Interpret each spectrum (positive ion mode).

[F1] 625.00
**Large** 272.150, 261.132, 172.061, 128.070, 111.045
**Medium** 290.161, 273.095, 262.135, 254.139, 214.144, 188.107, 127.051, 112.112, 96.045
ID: Reads as inorganic or metal-containing ion. This scan alone may not settle the call. Elutes at 165 s.

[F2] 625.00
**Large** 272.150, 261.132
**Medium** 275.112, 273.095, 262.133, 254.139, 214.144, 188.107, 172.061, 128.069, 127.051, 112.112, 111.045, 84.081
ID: Reads as inorganic or metal-containing ion. This scan alone may not settle the call. Elutes at 165 s.

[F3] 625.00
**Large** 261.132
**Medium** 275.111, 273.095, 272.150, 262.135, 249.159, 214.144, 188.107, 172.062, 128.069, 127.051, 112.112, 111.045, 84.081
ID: Reads as inorganic or metal-containing ion. This scan alone may not settle the call. Elutes at 165 s.

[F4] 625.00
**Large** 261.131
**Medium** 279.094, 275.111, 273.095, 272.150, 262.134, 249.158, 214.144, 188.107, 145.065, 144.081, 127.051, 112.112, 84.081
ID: Reads as inorganic or metal-containing ion. This scan alone may not settle the call. Elutes at 166 s.

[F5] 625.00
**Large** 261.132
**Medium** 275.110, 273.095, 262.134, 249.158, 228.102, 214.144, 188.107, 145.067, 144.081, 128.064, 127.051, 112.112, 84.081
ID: Reads as inorganic or metal-containing ion. This scan alone may not settle the call. Elutes at 166 s.

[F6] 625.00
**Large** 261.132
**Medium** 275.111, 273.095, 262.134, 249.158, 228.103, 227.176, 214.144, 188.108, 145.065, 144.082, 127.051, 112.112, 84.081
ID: Reads as inorganic or metal-containing ion. This scan alone may not settle the call. Elutes at 166 s.

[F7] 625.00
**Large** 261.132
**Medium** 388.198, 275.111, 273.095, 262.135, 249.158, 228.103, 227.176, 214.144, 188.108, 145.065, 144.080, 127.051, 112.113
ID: Reads as inorganic or metal-containing ion. This scan alone may not settle the call. Elutes at 166 s.

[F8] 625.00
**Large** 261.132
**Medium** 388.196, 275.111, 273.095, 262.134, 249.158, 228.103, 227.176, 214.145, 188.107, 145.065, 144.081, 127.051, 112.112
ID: Reads as inorganic or metal-containing ion. This scan alone may not settle the call. Elutes at 167 s.

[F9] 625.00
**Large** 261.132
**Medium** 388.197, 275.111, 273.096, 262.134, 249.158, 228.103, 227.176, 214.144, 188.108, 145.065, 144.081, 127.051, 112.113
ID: Reads as inorganic or metal-containing ion. This scan alone may not settle the call. Elutes at 167 s.

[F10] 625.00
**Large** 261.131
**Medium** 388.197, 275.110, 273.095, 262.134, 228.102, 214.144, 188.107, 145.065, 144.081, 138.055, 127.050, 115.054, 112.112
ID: Reads as inorganic or metal-containing ion. This scan alone may not settle the call. Elutes at 167 s.

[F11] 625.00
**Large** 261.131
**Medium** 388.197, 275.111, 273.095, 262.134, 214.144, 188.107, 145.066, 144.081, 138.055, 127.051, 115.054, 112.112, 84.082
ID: Reads as inorganic or metal-containing ion. This scan alone may not settle the call. Elutes at 167 s.

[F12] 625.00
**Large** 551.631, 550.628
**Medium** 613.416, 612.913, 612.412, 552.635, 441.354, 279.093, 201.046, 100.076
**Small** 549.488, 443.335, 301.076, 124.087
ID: Reads as siloxane background ion. This scan alone may not settle the call. Elutes at 747 s.

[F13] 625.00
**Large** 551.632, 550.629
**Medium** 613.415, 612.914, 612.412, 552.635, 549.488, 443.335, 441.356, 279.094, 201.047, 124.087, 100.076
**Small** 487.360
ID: Reads as siloxane background ion. This scan alone may not settle the call. Elutes at 747 s.

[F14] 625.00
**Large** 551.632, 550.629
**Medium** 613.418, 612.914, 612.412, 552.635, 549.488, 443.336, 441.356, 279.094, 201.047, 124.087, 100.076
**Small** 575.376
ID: Reads as siloxane background ion. This scan alone may not settle the call. Elutes at 747 s.

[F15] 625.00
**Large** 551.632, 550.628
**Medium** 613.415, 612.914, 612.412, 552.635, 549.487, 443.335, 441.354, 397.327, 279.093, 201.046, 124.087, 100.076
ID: Reads as siloxane background ion. This scan alone may not settle the call. Elutes at 747 s.

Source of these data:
Source given for the study: cover crops
Sample: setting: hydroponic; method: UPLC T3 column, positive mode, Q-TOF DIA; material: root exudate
Project: CoverCrop RootExudates LCMS/MS DIA
